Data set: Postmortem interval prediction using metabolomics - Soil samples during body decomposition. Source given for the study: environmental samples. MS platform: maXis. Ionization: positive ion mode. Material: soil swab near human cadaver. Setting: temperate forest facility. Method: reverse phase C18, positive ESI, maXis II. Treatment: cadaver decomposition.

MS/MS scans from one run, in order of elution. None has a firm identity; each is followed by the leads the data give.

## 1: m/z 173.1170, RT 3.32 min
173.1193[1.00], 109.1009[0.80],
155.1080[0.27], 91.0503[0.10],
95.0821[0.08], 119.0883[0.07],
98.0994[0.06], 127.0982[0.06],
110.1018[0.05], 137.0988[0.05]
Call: C9H17O3+; most likely C9H16O3 as [M+H]+. No structure assigned. This scan alone may not settle the call. Confidence 0.88.

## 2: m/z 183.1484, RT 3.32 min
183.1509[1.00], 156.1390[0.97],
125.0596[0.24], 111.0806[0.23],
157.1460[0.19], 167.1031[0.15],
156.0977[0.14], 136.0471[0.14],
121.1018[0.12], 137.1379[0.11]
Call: Composition C10H19N2O+; not identified further. This scan alone may not settle the call. Confidence 0.95.

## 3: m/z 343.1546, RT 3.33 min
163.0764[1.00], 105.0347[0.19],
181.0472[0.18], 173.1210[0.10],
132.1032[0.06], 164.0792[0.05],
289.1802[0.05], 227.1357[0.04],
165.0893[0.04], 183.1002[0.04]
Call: Assigned ions: 165.0893 C10H13O2+, 163.0764 C10H11O2+, 105.0347 C7H5O+. [M+H]+ of C20H22O5; best candidate, uncertain: Di(propylene glycol) dibenzoate, CC(COCC(C)OC(=O)c1ccccc1)OC(=O)c1ccccc1. Confidence 0.54.
Chance of each structure for C20H22O5 [M+H]+: Di(propylene glycol) dibenzoate, CC(COCC(C)OC(=O)c1ccccc1)OC(=O)c1ccccc1: 0.54; 2-(2-benzoyloxypropoxy)propyl benzoate, CC(COC(=O)c1ccccc1)OCC(C)OC(=O)c1ccccc1: 0.08; 3-(3-benzoyloxypropoxy)propyl benzoate, O=C(OCCCOCCCOC(=O)c1ccccc1)c1ccccc1: 0.06; not listed: 0.32

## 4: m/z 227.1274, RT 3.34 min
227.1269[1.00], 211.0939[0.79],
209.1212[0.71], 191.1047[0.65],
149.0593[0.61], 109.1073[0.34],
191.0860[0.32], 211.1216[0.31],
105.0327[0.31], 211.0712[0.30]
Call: Fragments: 211.0939 C11H15O4+, 191.1047 C12H15O2+. Ion formula probably C12H19O4+.

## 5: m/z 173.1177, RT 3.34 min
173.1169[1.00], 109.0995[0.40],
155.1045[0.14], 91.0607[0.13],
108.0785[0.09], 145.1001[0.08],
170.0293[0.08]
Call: Ion formula probably C9H17O3+.

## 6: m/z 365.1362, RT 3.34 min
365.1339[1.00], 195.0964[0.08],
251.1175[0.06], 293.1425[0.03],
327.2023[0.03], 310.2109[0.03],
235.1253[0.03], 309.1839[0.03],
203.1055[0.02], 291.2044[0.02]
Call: Ion formula probably C20H22NaO5+. This ion alone may not settle the call.

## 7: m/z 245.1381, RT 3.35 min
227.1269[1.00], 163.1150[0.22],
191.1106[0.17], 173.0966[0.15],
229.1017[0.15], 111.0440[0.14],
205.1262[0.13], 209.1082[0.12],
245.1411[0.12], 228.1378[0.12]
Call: C12H21O5+; most likely C12H20O5 as [M+H]+. No structure assigned. This scan alone may not settle the call. Confidence 0.78.
Chance of each structure for C12H20O5 [M+H]+: 4-Oxododecanedioic acid, O=C(O)CCCCCCCC(=O)CCC(=O)O: 0.14; not listed: 0.86

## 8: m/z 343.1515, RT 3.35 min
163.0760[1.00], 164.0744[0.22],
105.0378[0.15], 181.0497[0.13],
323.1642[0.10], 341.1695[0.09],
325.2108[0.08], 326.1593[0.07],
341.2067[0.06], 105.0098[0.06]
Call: Main product ions: 181.0497 C9H9O4+, 163.0760 C10H11O2+. [M+H]+ of C20H22O5; probably Di(propylene glycol) dibenzoate, CC(COCC(C)OC(=O)c1ccccc1)OC(=O)c1ccccc1 or a near isomer. Confidence 0.74.
Chance of each structure for C20H22O5 [M+H]+: Di(propylene glycol) dibenzoate, CC(COCC(C)OC(=O)c1ccccc1)OC(=O)c1ccccc1: 0.43; not listed: 0.57

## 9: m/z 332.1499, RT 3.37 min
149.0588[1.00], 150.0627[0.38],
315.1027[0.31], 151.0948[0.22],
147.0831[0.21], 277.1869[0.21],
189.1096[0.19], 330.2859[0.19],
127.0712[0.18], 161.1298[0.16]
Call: Ion formula probably C18H22NO5+. This scan alone may not settle the call.

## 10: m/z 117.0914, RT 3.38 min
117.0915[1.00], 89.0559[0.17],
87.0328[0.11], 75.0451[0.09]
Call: Composition C6H13O2+; not identified further. This scan alone may not settle the call.

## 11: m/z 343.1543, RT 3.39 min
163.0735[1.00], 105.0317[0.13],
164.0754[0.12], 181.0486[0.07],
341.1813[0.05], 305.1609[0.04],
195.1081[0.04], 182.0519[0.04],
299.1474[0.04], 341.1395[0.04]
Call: [M+H]+ of C20H22O5; best candidate, uncertain: Di(propylene glycol) dibenzoate, CC(COCC(C)OC(=O)c1ccccc1)OC(=O)c1ccccc1. This scan alone may not settle the call. Confidence 0.50.
Chance of each structure for C20H22O5 [M+H]+: Di(propylene glycol) dibenzoate, CC(COCC(C)OC(=O)c1ccccc1)OC(=O)c1ccccc1: 0.50; 2-(2-benzoyloxypropoxy)propyl benzoate, CC(COC(=O)c1ccccc1)OCC(C)OC(=O)c1ccccc1: 0.09; 3-(3-benzoyloxypropoxy)propyl benzoate, O=C(OCCCOCCCOC(=O)c1ccccc1)c1ccccc1: 0.07; not listed: 0.34

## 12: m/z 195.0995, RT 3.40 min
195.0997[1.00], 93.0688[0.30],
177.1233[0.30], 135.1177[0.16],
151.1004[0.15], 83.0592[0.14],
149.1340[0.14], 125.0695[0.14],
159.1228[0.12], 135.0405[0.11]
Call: Ion formula probably C11H15O3+. This scan alone may not settle the call.

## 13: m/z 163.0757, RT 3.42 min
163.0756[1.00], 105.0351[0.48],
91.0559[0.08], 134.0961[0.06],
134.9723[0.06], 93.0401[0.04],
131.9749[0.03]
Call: C10H11O2+; most likely C10H10O2 as [M+H]+. No structure assigned. This scan alone may not settle the call. Confidence 0.77.
Chance of each structure for C10H10O2 [M+H]+: Benzoylacetone, CC(=O)CC(=O)c1ccccc1: 0.23; Allyl benzoate, C=CCOC(=O)c1ccccc1: 0.19; 1-(7-methoxycyclohepta-1,3,4,6-tetraen-1-yl)ethanone, COC1=CC=C=CC=C1C(C)=O: 0.13; not listed: 0.45

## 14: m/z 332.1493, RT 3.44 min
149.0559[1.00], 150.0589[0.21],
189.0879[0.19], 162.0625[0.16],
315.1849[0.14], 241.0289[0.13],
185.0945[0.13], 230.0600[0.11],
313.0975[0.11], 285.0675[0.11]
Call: Ion formula probably C18H22NO5+. This scan alone may not settle the call. Much of the strong signal is not assigned to this ion.

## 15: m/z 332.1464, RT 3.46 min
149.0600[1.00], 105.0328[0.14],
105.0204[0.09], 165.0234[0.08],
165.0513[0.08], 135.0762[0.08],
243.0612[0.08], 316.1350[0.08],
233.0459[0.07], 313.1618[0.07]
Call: Ion formula probably C18H22NO5+. This scan alone may not settle the call. Confidence 0.82.

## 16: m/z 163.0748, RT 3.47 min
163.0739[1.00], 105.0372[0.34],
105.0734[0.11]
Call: Ion formula probably C10H11O2+. This scan alone may not settle the call.

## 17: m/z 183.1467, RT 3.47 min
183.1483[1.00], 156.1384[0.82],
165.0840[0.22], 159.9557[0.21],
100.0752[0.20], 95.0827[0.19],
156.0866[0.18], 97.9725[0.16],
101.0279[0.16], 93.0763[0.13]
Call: Ion formula probably C10H19N2O+. This scan alone may not settle the call.

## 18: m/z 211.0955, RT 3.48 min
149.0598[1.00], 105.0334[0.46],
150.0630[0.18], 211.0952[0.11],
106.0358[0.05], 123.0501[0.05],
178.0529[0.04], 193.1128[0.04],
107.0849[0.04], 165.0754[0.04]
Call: [M+H]+ of C11H14O4, probably 2-(2-Hydroxyethoxy)ethyl benzoate, O=C(OCCOCCO)c1ccccc1. This scan alone may not settle the call. Confidence 0.76.
Chance of each structure for C11H14O4 [M+H]+: 2-(2-Hydroxyethoxy)ethyl benzoate, O=C(OCCOCCO)c1ccccc1: 0.76; not listed: 0.24

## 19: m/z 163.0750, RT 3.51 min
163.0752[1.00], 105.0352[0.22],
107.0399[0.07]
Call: C10H11O2+; most likely C10H10O2 as [M+H]+. No structure assigned. This scan alone may not settle the call. Confidence 0.77.
Chance of each structure for C10H10O2 [M+H]+: Allyl benzoate, C=CCOC(=O)c1ccccc1: 0.11; [6-(2-methoxyethenyl)cyclohexa-2,4-dien-1-ylidene]methanone, COC=CC1C=CC=CC1=C=O: 0.09; Benzoylacetone, CC(=O)CC(=O)c1ccccc1: 0.07; 1-(7-methoxycyclohepta-1,3,4,6-tetraen-1-yl)ethanone, COC1=CC=C=CC=C1C(C)=O: 0.05; 1-hexa-1,3,5-triynoxybutan-2-ol, C#CC#CC#COCC(O)CC: 0.03; not listed: 0.65

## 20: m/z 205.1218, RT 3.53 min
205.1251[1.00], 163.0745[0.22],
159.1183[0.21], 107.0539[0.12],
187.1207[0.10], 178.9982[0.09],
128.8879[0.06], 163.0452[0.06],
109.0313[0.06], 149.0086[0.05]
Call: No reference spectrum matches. No confident formula. Precursor loses C3H6 to 163.0745, CH2O2 to 159.1183.

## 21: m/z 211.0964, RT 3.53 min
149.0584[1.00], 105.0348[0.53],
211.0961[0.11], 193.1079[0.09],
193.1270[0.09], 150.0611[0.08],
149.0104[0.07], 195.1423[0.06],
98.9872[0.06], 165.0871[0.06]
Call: [M+H]+ of C11H14O4, probably 2-(2-Hydroxyethoxy)ethyl benzoate, O=C(OCCOCCO)c1ccccc1. Class: Benzene and substituted derivatives. This scan alone may not settle the call. Confidence 0.71.
Chance of each structure for C11H14O4 [M+H]+: 2-(2-Hydroxyethoxy)ethyl benzoate, O=C(OCCOCCO)c1ccccc1: 0.71; not listed: 0.29

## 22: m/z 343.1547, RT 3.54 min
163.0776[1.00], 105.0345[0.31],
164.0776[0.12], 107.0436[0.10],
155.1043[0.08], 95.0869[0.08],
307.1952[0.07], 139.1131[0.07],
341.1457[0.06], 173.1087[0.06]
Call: Ion formula probably C20H23O5+. Much of the strong signal is not assigned to this ion.

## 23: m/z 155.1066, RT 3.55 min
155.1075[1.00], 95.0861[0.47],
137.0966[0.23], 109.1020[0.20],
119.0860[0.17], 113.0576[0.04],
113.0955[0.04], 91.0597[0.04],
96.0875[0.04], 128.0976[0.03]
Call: C9H15O2+; most likely C9H14O2 as [M+H]+. No structure assigned. Class: Lactones. This scan alone may not settle the call. Confidence 0.92.
Chance of each structure for C9H14O2 [M+H]+: Octahydrocoumarin, trans-(-)-, O=C1CCC2CCCCC2O1: 0.30; 5-pent-1-enyloxolan-2-one, CCCC=CC1CCC(=O)O1: 0.16; 5-(3-methylbut-1-enyl)oxolan-2-one, CC(C)C=CC1CCC(=O)O1: 0.04; 5-(2,2-dimethylcyclopropyl)oxolan-2-one, CC1(C)CC1C1CCC(=O)O1: 0.03; not listed: 0.47

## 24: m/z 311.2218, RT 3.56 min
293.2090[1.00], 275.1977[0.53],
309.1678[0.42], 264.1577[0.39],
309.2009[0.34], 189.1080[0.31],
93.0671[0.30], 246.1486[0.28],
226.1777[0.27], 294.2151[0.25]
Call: Main product ions: 293.2090 C18H29O3+, 275.1977 C18H27O2+. Ion formula probably C18H31O4+. Much of the strong signal is not assigned to this ion.

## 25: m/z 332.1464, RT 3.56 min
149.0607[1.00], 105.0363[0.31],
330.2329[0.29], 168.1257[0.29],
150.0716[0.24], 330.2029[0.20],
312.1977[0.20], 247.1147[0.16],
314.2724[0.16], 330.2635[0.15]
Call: Composition C18H22NO5+; not identified further. This scan alone may not settle the call.

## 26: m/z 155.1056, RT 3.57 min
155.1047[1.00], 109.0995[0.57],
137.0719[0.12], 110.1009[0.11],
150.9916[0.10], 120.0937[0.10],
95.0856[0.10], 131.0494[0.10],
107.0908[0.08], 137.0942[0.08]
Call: Main product ions: 109.0995 C8H13+, 95.0856 C7H11+. C9H15O2+; most likely C9H14O2 as [M+H]+. No structure assigned. Confidence 0.77.
Chance of each structure for C9H14O2 [M+H]+: 5-methyl-2-oxabicyclo[4.2.1]nonan-3-one, CC1CC(=O)OC2CCC1C2: 0.30; 4-(3-methylbut-1-en-2-yl)oxolan-2-one, C=C(C(C)C)C1COC(=O)C1: 0.06; CC1=C(O)C(=O)CC(C)(C)C1: 0.05; not listed: 0.59

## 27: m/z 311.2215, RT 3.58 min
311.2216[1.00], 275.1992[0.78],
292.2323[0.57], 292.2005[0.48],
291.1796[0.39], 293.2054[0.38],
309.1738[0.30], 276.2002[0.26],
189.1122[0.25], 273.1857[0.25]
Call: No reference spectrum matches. No confident formula. Precursor loses 2 H2O to 275.1992.

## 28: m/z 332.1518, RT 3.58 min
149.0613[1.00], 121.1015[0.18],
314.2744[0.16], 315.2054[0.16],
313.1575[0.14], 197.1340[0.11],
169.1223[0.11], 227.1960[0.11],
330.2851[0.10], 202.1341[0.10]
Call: Ion formula probably C18H22NO5+. This scan alone may not settle the call. Confidence 0.85.
Chance of each structure for C18H18O5 [M+NH4]+: Diethylene glycol dibenzoate, O=C(OCCOCCOC(=O)c1ccccc1)c1ccccc1: 0.29; not listed: 0.71

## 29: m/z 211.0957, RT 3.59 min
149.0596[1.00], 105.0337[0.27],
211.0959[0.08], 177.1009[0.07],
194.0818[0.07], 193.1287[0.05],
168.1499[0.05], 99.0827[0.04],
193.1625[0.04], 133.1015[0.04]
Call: [M+H]+ of C11H14O4, probably 2-(2-Hydroxyethoxy)ethyl benzoate, O=C(OCCOCCO)c1ccccc1. Class: Benzene and substituted derivatives. This scan alone may not settle the call. Confidence 0.77.
Chance of each structure for C11H14O4 [M+H]+: 2-(2-Hydroxyethoxy)ethyl benzoate, O=C(OCCOCCO)c1ccccc1: 0.77; not listed: 0.23

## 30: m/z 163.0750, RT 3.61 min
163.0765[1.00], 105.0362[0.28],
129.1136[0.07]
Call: Composition C10H11O2+; not identified further. This scan alone may not settle the call.

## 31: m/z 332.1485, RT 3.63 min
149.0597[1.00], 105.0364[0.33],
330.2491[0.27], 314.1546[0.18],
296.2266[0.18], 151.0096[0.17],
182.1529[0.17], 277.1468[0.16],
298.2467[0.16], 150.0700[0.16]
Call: Ion formula probably C18H22NO5+. Much of the strong signal is not assigned to this ion.

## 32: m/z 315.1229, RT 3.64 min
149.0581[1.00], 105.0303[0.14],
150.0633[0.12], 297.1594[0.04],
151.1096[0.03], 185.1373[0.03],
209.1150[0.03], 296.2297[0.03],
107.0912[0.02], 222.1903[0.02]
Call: [M+H]+ of C18H18O5, probably Diethylene glycol dibenzoate, O=C(OCCOCCOC(=O)c1ccccc1)c1ccccc1. This scan alone may not settle the call. Confidence 0.84.
Chance of each structure for C18H18O5 [M+H]+: Diethylene glycol dibenzoate, O=C(OCCOCCOC(=O)c1ccccc1)c1ccccc1: 0.84; not listed: 0.16

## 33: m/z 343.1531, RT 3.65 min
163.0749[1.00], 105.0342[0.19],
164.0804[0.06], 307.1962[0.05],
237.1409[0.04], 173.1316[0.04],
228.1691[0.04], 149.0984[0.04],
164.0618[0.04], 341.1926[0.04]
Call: Fragments: 173.1316 C13H17+, 163.0749 C10H11O2+, 105.0342 C7H5O+. [M+H]+ of C20H22O5; best candidate, uncertain: Di(propylene glycol) dibenzoate, CC(COCC(C)OC(=O)c1ccccc1)OC(=O)c1ccccc1. Class: Benzene and substituted derivatives. Confidence 0.56.
Chance of each structure for C20H22O5 [M+H]+: Di(propylene glycol) dibenzoate, CC(COCC(C)OC(=O)c1ccccc1)OC(=O)c1ccccc1: 0.56; 2-(2-benzoyloxypropoxy)propyl benzoate, CC(COC(=O)c1ccccc1)OCC(C)OC(=O)c1ccccc1: 0.11; 3-(3-benzoyloxypropoxy)propyl benzoate, O=C(OCCCOCCCOC(=O)c1ccccc1)c1ccccc1: 0.10; 2-(1-benzoyloxypropan-2-yloxy)propyl benzoate, CC(COC(=O)c1ccccc1)OC(C)COC(=O)c1ccccc1: 0.09; not listed: 0.14

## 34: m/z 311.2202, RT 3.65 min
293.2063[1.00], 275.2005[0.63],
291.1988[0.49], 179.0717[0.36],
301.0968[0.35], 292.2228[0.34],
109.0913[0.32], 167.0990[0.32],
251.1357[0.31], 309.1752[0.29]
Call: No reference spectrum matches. No confident formula. Precursor loses 2 H2O to 275.2005.
